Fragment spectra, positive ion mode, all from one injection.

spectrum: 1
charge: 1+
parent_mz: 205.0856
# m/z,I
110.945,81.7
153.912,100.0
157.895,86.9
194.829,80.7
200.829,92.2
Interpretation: Best ion formula, uncertain: C12H13O3+. Observed at 8.3 min.

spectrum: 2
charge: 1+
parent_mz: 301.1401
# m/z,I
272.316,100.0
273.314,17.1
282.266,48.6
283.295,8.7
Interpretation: Best ion formula, uncertain: C16H22NaO4+. Much of the strong signal is not assigned to this ion. Observed at 8.4 min.

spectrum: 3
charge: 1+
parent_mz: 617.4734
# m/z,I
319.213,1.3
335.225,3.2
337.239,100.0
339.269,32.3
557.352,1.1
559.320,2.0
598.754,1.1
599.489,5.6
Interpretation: Best ion formula, uncertain: C36H66NaO6+. This scan alone may not settle the call. Observed at 8.4 min.

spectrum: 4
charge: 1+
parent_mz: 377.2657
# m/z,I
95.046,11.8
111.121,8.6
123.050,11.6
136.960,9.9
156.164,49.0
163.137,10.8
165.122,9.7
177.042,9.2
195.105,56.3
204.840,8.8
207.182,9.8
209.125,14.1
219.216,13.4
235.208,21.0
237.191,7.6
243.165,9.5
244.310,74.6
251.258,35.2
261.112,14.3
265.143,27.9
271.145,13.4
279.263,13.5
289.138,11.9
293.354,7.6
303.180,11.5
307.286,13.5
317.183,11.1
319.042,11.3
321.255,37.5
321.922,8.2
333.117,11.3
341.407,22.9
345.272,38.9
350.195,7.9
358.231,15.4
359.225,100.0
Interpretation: The ion is C21H38NaO4+. This ion alone may not settle the call. Much of the strong signal is not assigned to this ion. Observed at 8.6 min.

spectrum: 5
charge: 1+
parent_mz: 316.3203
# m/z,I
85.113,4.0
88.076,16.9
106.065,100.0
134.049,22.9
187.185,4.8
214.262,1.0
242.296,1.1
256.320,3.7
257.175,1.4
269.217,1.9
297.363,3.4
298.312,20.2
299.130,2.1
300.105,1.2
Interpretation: By mass alone: 106.065 C7H8N+, 88.076 C4H10NO+. Candidate ion formulas, none certain: C19H42NO2+ 0.84. The first would be C19H41NO2 as [M+H]+. Observed at 8.7 min.

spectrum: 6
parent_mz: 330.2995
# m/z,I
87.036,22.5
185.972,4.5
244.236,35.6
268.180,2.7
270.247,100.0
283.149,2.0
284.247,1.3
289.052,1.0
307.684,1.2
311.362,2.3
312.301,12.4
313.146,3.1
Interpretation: Best ion formula, uncertain: C19H40NO3+. Much of the strong signal is not assigned to this ion. Observed at 8.7 min.

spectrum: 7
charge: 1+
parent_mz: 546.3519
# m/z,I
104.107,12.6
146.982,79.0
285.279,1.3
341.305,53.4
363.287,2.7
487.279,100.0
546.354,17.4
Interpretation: A weak lead: LPC 18:0, C26H54NO7P, [M+Na]+. Confidence 0.52. Observed at 8.7 min.
Peak formulas, by exact mass: 546.354 precursor; 487.279 C23H45NaO7P+ (C3H9N lost); 341.305 C21H41O3+; 146.982 C2H5NaO4P+; 104.107 C5H14NO+

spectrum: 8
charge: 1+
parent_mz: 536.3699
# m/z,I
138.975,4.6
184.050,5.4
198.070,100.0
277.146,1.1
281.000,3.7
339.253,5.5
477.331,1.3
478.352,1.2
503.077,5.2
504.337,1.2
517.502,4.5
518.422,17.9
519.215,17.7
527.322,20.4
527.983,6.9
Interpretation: The ion is C27H55NO7P+. This scan alone may not settle the call. Much of the strong signal is not assigned to this ion. Observed at 8.7 min.

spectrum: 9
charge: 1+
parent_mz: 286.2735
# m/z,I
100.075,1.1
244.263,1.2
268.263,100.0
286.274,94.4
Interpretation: A weak lead: SPB 17:1;O2, C17H35NO2, [M+H]+. Confidence 0.53. Observed at 8.8 min.
Peak formulas, by exact mass: 286.274 precursor; 268.263 C17H34NO+ (H2O lost)

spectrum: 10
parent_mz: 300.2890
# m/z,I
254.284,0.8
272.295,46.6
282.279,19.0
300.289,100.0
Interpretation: Ion C18H38NO2+, likely [M+H]+ of C18H37NO2; structure open. Confidence 0.77. Observed at 8.8 min.
Peak formulas, by exact mass: 300.289 precursor; 282.279 C18H36NO+ (H2O lost); 272.295 C17H38NO+ (CO lost)

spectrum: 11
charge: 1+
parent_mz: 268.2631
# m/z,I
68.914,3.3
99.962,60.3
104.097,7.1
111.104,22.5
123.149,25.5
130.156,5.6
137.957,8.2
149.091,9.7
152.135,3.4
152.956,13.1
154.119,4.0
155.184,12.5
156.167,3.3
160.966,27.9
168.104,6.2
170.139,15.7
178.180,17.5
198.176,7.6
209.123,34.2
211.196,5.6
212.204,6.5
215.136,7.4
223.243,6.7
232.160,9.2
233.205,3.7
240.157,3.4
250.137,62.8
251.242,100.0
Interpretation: Best ion formula, uncertain: C17H34NO+. This scan alone may not settle the call. Much of the strong signal is not assigned to this ion. Observed at 8.9 min.

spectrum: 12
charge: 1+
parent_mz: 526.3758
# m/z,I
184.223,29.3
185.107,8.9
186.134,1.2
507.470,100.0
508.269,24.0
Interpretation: Best ion formula, uncertain: C26H55NO7P+. The selected precursor is its M+2 isotope peak. Observed at 8.9 min.

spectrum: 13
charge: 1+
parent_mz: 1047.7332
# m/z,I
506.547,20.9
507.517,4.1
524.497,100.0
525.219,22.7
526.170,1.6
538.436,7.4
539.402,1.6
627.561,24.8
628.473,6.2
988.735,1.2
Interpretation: The ion is C52H109N2O14P2+. This scan alone may not settle the call. Much of the strong signal is not assigned to this ion. Observed at 8.9 min.

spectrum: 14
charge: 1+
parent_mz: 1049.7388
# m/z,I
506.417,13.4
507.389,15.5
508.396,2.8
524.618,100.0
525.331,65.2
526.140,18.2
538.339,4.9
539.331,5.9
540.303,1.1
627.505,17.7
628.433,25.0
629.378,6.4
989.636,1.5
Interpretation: Best ion formula, uncertain: C52H109N2O14P2+. The selected precursor is its M+2 isotope peak. Observed at 9.0 min.

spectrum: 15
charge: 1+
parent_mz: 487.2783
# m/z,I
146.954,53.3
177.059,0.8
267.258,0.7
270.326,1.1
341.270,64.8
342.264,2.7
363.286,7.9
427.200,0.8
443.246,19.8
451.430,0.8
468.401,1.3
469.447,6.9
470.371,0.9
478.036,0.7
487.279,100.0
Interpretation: Best ion formula, uncertain: C23H45NaO7P+. This scan alone may not settle the call. Observed at 9.0 min.

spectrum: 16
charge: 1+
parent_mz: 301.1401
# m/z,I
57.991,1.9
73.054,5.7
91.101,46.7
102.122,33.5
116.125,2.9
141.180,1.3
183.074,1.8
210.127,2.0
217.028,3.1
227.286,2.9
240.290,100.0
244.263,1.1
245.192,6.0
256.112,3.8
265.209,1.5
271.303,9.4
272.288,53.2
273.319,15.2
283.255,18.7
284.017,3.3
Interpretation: The ion is C16H22NaO4+. This ion alone may not settle the call. Much of the strong signal is not assigned to this ion. Observed at 9.1 min.

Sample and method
Species: Homo sapiens
Study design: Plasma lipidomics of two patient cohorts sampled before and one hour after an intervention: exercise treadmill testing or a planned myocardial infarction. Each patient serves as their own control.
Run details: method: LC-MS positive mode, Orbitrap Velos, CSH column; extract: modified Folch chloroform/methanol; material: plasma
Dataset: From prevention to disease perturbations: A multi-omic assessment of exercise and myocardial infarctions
